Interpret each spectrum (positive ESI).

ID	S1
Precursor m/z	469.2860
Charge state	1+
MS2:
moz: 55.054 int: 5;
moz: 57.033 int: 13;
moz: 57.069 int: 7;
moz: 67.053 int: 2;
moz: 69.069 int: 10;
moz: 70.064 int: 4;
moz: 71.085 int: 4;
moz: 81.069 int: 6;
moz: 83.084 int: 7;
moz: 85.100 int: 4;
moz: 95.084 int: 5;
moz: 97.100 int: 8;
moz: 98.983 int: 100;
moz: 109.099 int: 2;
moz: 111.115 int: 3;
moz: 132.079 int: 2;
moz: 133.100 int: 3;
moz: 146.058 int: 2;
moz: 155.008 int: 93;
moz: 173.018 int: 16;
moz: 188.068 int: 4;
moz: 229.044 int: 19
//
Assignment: Tentative composition C22H44O8P+. The selected precursor is its M+2 isotope peak. tR 516 s.

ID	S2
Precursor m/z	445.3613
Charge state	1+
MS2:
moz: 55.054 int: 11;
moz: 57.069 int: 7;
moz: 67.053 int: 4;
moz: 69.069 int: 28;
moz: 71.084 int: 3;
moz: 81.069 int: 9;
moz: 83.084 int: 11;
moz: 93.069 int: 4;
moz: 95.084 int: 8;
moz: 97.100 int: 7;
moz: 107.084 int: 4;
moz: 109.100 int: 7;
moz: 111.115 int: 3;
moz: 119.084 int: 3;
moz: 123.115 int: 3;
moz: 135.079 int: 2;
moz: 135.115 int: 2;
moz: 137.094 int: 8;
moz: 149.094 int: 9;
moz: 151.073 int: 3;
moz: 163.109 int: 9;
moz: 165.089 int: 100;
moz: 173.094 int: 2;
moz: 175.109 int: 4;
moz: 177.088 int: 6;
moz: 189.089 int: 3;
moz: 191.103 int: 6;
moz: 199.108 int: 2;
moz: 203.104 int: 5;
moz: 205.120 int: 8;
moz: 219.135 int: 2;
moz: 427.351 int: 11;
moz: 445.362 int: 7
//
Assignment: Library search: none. Formula: undetermined. Precursor loses H2O to 427.351. Small ions: 69.069 C5H9+, 57.069 C4H9+, 55.054 C4H7+. tR 517 s.

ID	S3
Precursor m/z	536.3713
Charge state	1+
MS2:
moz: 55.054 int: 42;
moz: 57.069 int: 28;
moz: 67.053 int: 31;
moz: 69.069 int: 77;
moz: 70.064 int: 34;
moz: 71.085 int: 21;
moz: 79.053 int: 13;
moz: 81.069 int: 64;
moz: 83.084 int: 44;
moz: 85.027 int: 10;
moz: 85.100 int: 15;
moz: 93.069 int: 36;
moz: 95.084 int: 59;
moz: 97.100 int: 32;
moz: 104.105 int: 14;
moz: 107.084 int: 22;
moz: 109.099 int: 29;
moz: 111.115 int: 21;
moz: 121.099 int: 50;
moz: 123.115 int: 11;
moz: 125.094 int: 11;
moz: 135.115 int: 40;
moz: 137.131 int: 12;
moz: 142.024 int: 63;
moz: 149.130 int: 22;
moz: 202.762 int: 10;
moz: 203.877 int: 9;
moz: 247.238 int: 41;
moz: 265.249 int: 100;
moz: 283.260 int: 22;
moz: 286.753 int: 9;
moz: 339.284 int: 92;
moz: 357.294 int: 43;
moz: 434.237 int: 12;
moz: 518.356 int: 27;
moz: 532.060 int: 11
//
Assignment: Tentative composition C27H55NO7P+. This spectrum alone may not be enough to confirm it. tR 517 s.

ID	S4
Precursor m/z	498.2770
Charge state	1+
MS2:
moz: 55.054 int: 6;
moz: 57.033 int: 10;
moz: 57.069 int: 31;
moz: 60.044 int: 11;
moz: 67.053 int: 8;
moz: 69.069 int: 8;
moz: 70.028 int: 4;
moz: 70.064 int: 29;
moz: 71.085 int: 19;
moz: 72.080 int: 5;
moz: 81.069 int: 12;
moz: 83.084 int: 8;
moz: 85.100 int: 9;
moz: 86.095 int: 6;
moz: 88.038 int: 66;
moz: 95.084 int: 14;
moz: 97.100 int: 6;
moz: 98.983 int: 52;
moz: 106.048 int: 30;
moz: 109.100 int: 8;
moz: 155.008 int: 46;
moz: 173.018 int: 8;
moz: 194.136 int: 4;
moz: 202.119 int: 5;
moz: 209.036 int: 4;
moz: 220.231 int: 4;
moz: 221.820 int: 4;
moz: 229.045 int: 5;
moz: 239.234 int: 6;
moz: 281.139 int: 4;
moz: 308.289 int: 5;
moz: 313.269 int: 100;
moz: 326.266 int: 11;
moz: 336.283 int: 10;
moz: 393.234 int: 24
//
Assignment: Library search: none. Formula: undetermined. Small ions: 71.085 C5H11+, 70.064 C4H8N+, 69.069 C5H9+, 67.053 C5H7+, 60.044 C2H6NO+, 57.069 C4H9+, 57.033 C3H5O+, 55.054 C4H7+. Commonly read as 70.064 (proline immonium), though other structures fit. tR 519 s.

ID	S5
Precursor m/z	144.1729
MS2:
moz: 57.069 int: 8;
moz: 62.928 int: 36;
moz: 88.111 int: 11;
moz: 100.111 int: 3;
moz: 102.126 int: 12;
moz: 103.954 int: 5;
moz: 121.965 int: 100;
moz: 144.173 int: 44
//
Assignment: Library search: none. Formula: undetermined. Precursor loses C3H6 to 102.126, C4H8 to 88.111. Small ions: 57.069 C4H9+. tR 519 s.

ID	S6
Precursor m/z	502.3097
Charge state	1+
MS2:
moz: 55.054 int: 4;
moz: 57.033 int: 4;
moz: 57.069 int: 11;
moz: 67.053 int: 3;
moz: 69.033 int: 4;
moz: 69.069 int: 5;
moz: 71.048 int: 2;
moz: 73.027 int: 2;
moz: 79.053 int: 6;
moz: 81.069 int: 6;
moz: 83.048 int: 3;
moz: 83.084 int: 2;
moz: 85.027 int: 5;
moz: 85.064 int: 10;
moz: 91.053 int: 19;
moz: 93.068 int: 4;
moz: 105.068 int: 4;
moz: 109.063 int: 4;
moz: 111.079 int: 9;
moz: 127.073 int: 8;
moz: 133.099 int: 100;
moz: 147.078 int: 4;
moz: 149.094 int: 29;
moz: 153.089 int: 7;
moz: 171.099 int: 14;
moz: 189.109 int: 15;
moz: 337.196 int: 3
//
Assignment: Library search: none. Formula: undetermined. Small ions: 69.069 C5H9+, 57.069 C4H9+. tR 519 s.

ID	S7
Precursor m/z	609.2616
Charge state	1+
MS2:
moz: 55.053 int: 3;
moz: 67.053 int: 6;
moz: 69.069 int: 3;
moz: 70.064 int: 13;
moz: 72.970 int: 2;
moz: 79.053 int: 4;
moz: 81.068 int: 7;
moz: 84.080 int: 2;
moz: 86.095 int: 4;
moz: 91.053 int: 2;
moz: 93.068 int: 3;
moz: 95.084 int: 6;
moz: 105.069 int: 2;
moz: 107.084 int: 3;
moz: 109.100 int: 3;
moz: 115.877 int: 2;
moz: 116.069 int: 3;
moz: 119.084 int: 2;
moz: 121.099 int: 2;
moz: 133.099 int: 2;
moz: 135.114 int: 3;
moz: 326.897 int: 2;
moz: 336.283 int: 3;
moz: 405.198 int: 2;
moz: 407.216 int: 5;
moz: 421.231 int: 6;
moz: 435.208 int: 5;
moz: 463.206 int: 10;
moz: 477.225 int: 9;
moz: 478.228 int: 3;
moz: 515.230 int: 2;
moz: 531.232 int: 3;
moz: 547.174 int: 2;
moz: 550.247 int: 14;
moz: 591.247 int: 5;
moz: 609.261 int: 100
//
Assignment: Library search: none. Formula: undetermined. Small ions: 70.064 C4H8N+, 69.069 C5H9+, 55.053 C4H7+. Commonly read as 70.064 (proline immonium), though other structures fit. tR 519 s.

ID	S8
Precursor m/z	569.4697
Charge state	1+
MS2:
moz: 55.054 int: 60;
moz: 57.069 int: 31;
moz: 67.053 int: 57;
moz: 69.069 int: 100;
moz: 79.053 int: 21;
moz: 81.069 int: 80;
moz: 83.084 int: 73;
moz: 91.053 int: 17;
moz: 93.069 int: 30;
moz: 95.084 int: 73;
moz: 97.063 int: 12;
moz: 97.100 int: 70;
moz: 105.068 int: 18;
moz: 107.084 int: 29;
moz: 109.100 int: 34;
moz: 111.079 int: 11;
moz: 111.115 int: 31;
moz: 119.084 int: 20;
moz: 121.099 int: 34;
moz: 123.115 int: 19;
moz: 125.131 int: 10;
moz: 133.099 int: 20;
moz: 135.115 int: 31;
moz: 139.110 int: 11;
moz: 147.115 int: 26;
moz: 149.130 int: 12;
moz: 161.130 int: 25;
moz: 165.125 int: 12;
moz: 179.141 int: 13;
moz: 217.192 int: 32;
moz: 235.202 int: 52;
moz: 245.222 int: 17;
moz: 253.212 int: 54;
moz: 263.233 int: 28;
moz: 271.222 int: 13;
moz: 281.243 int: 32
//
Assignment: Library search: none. Formula: undetermined. Small ions: 69.069 C5H9+, 67.053 C5H7+, 57.069 C4H9+, 55.054 C4H7+. tR 520 s.

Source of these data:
Organism: Mus musculus
MS platform: Q Exactive
Method: Q Exactive
Strain: C57BL/6J
Material: feces
Data set: Hyperglycemic Gut Antibiotic Resilience
Tags: amoxicillin, streptozotocin, mice, hyperglycemia
MassIVE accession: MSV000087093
